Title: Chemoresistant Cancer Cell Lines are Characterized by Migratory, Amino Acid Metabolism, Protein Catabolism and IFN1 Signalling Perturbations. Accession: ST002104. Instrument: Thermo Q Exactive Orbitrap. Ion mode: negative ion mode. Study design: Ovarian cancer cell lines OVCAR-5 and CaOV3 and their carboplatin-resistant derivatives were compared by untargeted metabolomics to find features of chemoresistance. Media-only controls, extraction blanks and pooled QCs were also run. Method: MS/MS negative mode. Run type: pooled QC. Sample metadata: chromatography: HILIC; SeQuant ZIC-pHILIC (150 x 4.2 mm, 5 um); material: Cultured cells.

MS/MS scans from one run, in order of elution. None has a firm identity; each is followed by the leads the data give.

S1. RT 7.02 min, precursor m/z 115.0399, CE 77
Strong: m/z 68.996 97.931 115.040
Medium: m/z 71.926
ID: Tentative composition C5H7O3-. The spectrum may be mixed.

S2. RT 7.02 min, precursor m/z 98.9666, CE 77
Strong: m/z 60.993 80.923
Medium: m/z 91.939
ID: Likely inorganic or metal-containing ion. (p = 0.80) The spectrum may be mixed.

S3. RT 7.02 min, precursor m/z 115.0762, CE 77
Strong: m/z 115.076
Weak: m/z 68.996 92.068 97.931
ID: Tentative composition C6H11O2-. The spectrum may be mixed.

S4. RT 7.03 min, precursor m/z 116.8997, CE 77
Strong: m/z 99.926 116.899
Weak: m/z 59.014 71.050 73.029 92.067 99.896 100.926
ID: Likely inorganic or metal-containing ion. (p = 0.80)

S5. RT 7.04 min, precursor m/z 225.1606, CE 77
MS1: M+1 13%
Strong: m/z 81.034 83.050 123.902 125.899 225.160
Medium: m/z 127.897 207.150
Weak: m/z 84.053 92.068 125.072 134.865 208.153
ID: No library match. Formula: undetermined. Precursor loses H2O to 207.150.

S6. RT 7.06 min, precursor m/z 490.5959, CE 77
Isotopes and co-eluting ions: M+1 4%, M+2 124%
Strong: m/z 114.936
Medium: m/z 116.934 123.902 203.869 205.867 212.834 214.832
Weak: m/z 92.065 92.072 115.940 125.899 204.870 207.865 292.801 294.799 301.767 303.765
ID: Likely inorganic or metal-containing ion. (p = 0.80)

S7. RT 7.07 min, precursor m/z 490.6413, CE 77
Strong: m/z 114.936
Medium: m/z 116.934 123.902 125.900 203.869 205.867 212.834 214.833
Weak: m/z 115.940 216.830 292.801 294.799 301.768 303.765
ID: Likely inorganic or metal-containing ion. (p = 0.80) The spectrum may be mixed.

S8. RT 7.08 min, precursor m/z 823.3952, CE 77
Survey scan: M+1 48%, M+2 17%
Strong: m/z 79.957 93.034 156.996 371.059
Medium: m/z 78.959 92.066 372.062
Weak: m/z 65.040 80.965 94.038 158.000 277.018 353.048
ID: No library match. Formula: undetermined.

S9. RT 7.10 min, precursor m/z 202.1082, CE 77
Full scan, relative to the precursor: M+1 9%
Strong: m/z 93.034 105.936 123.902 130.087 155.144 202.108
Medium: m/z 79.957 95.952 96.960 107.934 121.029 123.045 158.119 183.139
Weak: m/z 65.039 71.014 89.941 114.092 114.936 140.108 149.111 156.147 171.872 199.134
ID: Tentative composition C9H16NO4-.

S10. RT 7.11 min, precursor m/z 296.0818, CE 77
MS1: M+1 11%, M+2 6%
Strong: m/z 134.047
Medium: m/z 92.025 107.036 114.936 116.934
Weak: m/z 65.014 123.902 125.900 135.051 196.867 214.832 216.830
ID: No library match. Formula: undetermined.

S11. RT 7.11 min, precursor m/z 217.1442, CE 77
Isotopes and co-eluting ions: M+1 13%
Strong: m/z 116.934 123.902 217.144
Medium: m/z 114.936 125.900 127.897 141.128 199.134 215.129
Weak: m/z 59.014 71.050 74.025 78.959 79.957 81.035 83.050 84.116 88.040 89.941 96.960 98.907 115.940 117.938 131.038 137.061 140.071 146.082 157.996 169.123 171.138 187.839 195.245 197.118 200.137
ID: Tentative composition C11H21O4-. Some main peaks are unassigned, so the spectrum may be mixed.

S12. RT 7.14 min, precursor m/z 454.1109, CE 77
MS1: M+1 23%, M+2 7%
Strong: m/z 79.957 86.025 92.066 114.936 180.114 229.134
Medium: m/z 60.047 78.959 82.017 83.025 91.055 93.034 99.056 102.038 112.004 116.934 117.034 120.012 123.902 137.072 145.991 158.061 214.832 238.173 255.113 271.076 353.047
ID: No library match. Ranked ion formulas (unconfirmed): C19H24N3O6S2- 0.46.

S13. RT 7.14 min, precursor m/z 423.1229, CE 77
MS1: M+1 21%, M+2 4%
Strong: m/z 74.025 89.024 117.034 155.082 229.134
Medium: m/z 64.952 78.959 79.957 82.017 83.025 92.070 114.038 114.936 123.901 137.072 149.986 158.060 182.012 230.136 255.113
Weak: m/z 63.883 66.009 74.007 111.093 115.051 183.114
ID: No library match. Ranked ion formulas (unconfirmed): C19H23N2O7S- 0.39.

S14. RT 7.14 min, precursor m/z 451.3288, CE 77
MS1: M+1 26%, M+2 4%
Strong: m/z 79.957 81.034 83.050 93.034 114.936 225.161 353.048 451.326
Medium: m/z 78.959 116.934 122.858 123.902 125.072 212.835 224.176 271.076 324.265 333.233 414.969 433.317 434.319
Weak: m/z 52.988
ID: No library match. Formula: undetermined. Precursor loses H2O to 433.317.

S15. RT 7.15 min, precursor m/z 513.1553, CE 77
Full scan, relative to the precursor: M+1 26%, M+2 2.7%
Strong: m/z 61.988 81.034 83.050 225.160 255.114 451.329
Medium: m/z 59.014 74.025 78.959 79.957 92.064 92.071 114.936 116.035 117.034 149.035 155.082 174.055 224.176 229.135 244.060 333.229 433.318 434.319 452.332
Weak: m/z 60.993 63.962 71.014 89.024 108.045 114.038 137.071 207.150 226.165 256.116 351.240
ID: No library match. Formula: undetermined.

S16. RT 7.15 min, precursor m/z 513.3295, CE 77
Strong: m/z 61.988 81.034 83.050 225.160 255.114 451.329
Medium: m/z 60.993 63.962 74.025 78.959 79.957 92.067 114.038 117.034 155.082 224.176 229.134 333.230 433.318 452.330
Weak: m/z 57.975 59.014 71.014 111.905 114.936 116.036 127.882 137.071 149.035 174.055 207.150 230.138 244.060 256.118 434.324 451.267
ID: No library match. Formula: undetermined. The spectrum may be mixed.
